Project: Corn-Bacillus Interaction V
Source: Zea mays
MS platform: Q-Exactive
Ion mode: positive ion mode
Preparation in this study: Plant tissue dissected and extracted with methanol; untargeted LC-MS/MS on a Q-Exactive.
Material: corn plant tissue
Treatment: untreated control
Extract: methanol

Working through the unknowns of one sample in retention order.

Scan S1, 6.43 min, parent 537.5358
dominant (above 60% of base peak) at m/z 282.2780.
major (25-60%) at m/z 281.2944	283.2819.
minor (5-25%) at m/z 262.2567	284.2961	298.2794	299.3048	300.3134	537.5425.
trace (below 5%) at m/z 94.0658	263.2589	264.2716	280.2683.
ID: Composition C34H69N2O2+; not identified further.

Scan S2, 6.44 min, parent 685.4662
dominant (above 60% of base peak) at m/z 685.4653 [C41H65O8+ (precursor)].
major (25-60%) at m/z 575.5039.
minor (5-25%) at m/z 81.0701 [C6H9+]	83.0858 [C6H11+]	95.0856 [C7H11+]	109.1012 [C8H13+]	117.0911 [C6H13O2+]	134.9818	157.1228 [C9H17O2+]	573.4852.
trace (below 5%) at m/z 85.1014 [C6H13+]	87.0450 [C4H7O2+]	89.0606	93.0707 [C7H9+]	97.1016 [C7H13+]	99.0806 [C6H11O+]	102.0677	107.0864 [C8H11+]	115.0755 [C6H11O2+]	121.1013 [C9H13+]	123.1168 [C9H15+]	124.0822	133.0875	135.1183	169.0263	296.1843	313.2788	447.3456 [C28H47O4+].
ID: Best ion formula, uncertain: C41H65O8+. This ion alone may not settle the call.

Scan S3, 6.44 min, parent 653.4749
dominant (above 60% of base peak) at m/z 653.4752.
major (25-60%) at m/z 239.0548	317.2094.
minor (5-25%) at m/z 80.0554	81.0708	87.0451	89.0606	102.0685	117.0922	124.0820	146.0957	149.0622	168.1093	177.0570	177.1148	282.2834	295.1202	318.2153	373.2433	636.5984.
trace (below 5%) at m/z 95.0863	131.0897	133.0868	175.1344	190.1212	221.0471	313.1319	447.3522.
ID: Best ion formula, uncertain: C39H66NaO6+. This scan alone may not settle the call.

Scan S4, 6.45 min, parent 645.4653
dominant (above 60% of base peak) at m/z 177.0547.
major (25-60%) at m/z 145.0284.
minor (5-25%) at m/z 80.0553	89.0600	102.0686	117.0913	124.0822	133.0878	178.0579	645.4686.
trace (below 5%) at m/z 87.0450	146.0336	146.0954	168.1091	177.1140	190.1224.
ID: Low-mass fragments fit 117.0913 C6H13O2+, 89.0600 C4H9O2+.

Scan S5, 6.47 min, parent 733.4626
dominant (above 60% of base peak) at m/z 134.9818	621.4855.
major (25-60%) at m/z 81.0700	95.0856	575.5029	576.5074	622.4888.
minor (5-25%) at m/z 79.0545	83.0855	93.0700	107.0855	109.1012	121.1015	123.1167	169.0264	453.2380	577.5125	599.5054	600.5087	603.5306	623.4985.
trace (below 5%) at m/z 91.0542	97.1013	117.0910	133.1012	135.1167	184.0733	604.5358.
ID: Low-mass fragments fit 123.1167 C9H15+, 121.1015 C9H13+, 109.1012 C8H13+, 107.0855 C8H11+, 95.0856 C7H11+, 93.0700 C7H9+, 83.0855 C6H11+, 81.0700 C6H9+, 79.0545 C6H7+.

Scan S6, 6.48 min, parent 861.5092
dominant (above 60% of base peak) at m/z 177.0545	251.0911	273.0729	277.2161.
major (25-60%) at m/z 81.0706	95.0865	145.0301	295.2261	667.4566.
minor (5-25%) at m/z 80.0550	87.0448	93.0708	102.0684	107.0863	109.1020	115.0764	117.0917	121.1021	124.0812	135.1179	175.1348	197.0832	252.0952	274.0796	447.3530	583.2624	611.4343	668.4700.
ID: Low-mass fragments fit 117.0917 C6H13O2+, 87.0448 C4H7O2+, 81.0706 C6H9+.

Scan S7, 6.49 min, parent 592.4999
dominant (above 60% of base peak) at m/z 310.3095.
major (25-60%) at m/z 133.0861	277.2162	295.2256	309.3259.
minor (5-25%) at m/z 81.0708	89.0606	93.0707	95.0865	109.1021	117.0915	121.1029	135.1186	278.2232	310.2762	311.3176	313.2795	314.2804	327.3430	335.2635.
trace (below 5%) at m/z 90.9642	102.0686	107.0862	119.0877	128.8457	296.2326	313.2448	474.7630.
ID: Low-mass fragments fit 133.0861 C6H13O3+, 117.0915 C6H13O2+.

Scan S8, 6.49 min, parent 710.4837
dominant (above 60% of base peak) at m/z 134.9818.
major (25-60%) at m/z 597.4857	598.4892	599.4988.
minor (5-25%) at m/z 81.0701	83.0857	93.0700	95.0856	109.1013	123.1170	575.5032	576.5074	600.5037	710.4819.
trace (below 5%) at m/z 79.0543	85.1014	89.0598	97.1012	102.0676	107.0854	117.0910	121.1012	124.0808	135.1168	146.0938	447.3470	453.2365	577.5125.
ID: [M+Na]+ of C38H71O8P; a weak lead is CCCCCC=CCC=CCCCCCCCCCCCC(=O)OC(COC(=O)CCCCCCCCCCC)COP(=O)(O)OC or something close to it. Likely class: Glycerophospholipids. The selected precursor is its M+1 isotope peak.

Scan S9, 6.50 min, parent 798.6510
dominant (above 60% of base peak) at m/z 262.2528 [C18H32N+].
minor (5-25%) at m/z 81.0701 [C6H9+]	95.0856 [C7H11+]	250.2527 [C17H32N+]	262.2272	263.2564	280.2632 [C18H34NO+]	600.5720 [C40H74NO2+]	601.5764 [C37H77O5+]	618.5833 [C40H76NO3+]	731.4598.
trace (below 5%) at m/z 79.0544	91.0543	93.0699	94.0651 [C6H8N+]	107.0855	109.1011	119.0857	121.1014 [C9H13+]	133.1012	135.1185	233.2261	245.2262	262.2143	356.3524	519.2945	602.5847 [C40H76NO2+]	619.5882.
ID: A weak lead: HexCer 40:2;O3, C46H87NO9, [M+H]+.

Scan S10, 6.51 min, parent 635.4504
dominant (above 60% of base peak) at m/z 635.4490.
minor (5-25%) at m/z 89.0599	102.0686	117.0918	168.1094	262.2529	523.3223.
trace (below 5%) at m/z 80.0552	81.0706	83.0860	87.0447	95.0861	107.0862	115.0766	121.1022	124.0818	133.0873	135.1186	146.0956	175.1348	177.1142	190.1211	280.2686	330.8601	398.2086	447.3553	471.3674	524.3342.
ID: Best ion formula, uncertain: C35H64NaO8+. This scan alone may not settle the call.

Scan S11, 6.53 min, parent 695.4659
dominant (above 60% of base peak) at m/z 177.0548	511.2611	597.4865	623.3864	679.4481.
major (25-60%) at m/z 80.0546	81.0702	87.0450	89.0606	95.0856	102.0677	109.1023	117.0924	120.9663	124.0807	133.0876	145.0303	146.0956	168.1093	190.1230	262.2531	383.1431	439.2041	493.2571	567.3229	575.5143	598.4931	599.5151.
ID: Best ion formula, uncertain: C37H69NaO8P+. This scan alone may not settle the call. Much of the strong signal is not assigned to this ion.

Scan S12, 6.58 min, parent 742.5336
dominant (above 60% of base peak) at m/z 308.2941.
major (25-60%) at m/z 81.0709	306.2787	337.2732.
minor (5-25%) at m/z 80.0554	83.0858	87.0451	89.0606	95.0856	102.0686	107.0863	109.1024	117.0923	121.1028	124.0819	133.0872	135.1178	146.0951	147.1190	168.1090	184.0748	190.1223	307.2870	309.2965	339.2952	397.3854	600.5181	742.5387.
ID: Low-mass fragments fit 107.0863 C8H11+, 95.0856 C7H11+, 83.0858 C6H11+.

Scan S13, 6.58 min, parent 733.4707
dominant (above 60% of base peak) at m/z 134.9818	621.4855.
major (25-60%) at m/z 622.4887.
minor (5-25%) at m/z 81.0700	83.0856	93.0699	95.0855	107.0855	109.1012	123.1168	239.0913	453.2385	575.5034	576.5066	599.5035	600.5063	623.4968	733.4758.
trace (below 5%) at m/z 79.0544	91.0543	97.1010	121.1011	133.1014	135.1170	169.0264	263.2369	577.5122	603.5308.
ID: Low-mass fragments fit 123.1168 C9H15+, 109.1012 C8H13+, 107.0855 C8H11+, 95.0855 C7H11+, 93.0699 C7H9+, 83.0856 C6H11+, 81.0700 C6H9+.

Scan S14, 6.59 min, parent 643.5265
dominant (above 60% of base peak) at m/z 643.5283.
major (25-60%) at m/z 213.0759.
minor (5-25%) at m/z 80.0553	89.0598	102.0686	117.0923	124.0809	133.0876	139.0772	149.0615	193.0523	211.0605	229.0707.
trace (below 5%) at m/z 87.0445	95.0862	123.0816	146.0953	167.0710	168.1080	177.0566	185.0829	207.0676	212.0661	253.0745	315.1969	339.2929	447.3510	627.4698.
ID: Low-mass fragments fit 167.0710 C9H11O3+, 95.0862 C7H11+, 89.0598 C4H9O2+, 87.0445 C4H7O2+.

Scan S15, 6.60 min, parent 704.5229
dominant (above 60% of base peak) at m/z 575.5034 [C37H67O4+].
major (25-60%) at m/z 81.0700 [C6H9+]	95.0855 [C7H11+]	576.5069.
minor (5-25%) at m/z 83.0856 [C6H11+]	85.1013 [C6H13+]	93.0699 [C7H9+]	97.1012 [C7H13+]	109.1012 [C8H13+]	123.1168 [C9H15+]	169.0260 [C4H10O5P+]	577.5114.
trace (below 5%) at m/z 79.0544 [C6H7+]	91.0541	96.0889	102.0674	105.0696	107.0855 [C8H11+]	112.9998	117.0910	121.1012 [C9H13+]	133.1012	135.1167	137.1325	239.2369 [C16H31O+]	263.2363 [C18H31O+]	313.2733	447.3469.
ID: Likely formula C38H71O8P ([M+NH4]+, ion C38H75NO8P+). Likely class: Glycerophospholipids.
Structure candidates for C38H71O8P [M+NH4]+, most likely first: CCCCCC=CCC=CCCCCCCCC(=O)OC(COC(=O)CCCCCCCCCCCCCCC)COP(=O)(O)OC: 0.30 | CCCCCC=CCC=CCCCCCCCC(=O)OCC(COP(=O)(O)OC)OC(=O)CCCCCCCCCCCCCCC (in silico): 0.04 | other: 0.66

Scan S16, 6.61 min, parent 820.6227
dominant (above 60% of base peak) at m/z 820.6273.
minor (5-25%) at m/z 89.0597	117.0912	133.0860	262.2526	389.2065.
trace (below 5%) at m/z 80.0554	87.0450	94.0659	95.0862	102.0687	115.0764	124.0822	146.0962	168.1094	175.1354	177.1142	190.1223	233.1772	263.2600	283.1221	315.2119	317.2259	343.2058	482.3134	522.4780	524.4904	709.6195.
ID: Low-mass fragments fit 146.0962 C10H12N+, 133.0860 C6H13O3+, 117.0912 C6H13O2+, 95.0862 C7H11+, 94.0659 C6H8N+, 89.0597 C4H9O2+.

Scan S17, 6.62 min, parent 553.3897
dominant (above 60% of base peak) at m/z 313.1804 [C15H30NaO3S+].
major (25-60%) at m/z 553.3898 [C30H58NaO5S+ (precursor)].
minor (5-25%) at m/z 263.1987 [C15H28NaO2+]	314.1835.
trace (below 5%) at m/z 315.1782.
ID: Likely formula C30H58O5S ([M+Na]+, ion C30H58NaO5S+).
Structure candidates for C30H58O5S [M+Na]+, most likely first: Didodecyl 3,3'-sulphinylbispropionate, CCCCCCCCCCCCOC(=O)CC[S+]([O-])CCC(=O)OCCCCCCCCCCCC: 0.37 | other: 0.63

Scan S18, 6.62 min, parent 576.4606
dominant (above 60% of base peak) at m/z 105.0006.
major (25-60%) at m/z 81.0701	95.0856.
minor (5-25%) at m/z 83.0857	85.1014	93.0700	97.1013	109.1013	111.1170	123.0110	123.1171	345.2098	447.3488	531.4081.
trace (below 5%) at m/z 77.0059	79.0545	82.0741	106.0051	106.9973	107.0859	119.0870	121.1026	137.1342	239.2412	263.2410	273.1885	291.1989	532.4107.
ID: Low-mass fragments fit 123.1171 C9H15+, 111.1170 C8H15+, 109.1013 C8H13+, 97.1013 C7H13+, 95.0856 C7H11+, 93.0700 C7H9+, 85.1014 C6H13+, 83.0857 C6H11+, 81.0701 C6H9+.

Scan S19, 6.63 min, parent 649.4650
dominant (above 60% of base peak) at m/z 649.4654 [C36H66NaO8+ (precursor)].
major (25-60%) at m/z 213.0760 [C10H13O5+].
minor (5-25%) at m/z 80.0547	89.0599	102.0676	117.0911 [C6H13O2+]	124.0823	146.0940	190.1209	195.0654 [C10H11O4+]	537.3400 [C28H50NaO8+]	589.4436 [C34H62NaO6+ loss of C2H4O2].
trace (below 5%) at m/z 87.0442 [C4H7O2+]	133.0861	139.0773	149.0615	167.0706 [C9H11O3+]	168.1074	185.0835	214.0830 [C10H14O5+•]	286.1438	365.2003	406.2300	425.2230	447.3549	477.3198 [C26H46NaO6+]	505.3435	538.3421.
ID: Likely formula C36H66O8 ([M+Na]+, ion C36H66NaO8+). Likely class: Carboxylic acids and derivatives. This scan alone may not settle the call.
